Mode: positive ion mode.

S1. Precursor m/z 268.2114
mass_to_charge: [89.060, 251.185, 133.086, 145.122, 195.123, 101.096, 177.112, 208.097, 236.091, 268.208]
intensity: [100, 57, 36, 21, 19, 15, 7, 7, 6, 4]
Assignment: Not annotated. Retention 5.7 min.

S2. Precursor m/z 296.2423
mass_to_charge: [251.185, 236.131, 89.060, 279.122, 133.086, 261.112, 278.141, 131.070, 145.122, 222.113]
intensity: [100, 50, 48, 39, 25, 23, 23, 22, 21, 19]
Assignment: Fragments with one fitting formula: 89.060 C4H9O2+. Possible markers: 89.060 (polyethylene glycol unit). Retention 5.7 min.

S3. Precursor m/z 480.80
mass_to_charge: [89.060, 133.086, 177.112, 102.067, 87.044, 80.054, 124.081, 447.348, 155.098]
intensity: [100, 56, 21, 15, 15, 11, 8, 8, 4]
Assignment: Fragments with one fitting formula: 133.086 C6H13O3+, 89.060 C4H9O2+, 87.044 C4H7O2+. Possible markers: 133.086 (polyethylene glycol unit), 89.060 (polyethylene glycol unit). Retention 5.5 min.

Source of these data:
Source given for the study: environmental samples
Instrument: Q Exactive
Preparation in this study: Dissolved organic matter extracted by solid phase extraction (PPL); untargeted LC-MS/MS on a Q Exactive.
Sample metadata: material: coral reef dissolved organic matter (PPL extract); setting: coral reef incubation experiment; extract: solid phase extraction PPL
Study: Coral reef DOM - REACTOME Hawaii 2017
Keywords: Coral, Incubation, Marine DOM
